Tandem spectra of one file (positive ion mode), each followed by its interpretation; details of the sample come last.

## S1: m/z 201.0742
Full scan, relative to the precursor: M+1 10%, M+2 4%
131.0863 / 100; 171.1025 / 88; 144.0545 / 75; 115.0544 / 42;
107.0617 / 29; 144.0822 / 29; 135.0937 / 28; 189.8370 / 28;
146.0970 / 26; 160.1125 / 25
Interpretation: Small ions: 115.0544 C9H7+. Observed at 11.6 min. Collision energy 15.

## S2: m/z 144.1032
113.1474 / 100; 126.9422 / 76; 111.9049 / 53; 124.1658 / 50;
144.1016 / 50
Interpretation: Tentative composition C7H14NO2+. A better scan would help confirm this. Much of the strong signal is not assigned to this ion. The spectrum may be mixed. Observed at 13.8 min. Collision energy 15.

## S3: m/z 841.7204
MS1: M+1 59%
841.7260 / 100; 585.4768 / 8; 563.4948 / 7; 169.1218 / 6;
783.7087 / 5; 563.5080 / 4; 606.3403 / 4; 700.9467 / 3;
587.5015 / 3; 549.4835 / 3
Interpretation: Tentative composition C52H98NaO6+. This ion alone may not settle the call. Observed at 13.0 min. Collision energy 15.

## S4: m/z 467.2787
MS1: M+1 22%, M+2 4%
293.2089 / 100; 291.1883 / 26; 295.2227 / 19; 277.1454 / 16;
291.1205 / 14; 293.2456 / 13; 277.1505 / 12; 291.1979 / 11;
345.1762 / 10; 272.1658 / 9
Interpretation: Not annotated. Observed at 7.2 min. Collision energy 15.

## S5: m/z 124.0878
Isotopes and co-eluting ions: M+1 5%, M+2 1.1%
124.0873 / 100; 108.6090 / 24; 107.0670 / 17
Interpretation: Tentative composition C6H10N3+. A better scan would help confirm this. Observed at 10.4 min. Collision energy 15.

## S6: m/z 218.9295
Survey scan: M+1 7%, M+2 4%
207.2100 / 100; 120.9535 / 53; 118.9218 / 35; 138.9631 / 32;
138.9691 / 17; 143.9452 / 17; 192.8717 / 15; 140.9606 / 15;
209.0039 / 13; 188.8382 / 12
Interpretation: Precursor loses HPO3 to 138.9631, H3PO4 to 120.9535. Observed at 13.8 min. Collision energy 15.

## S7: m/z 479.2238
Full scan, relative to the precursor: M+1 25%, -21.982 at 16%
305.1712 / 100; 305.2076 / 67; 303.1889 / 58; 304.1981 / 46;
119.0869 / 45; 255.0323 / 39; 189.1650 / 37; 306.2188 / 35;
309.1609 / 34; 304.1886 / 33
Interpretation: Not annotated. Observed at 7.1 min. Collision energy 15.

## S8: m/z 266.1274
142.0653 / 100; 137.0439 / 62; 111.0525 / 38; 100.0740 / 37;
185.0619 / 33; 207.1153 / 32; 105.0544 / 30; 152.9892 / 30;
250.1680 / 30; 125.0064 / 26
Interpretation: Small ions: 142.0653 C10H8N+, 105.0544 C4H9O3+. The spectrum may be mixed. Observed at 7.5 min. Collision energy 15.

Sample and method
MS platform: Waters SYNAPT G2-S
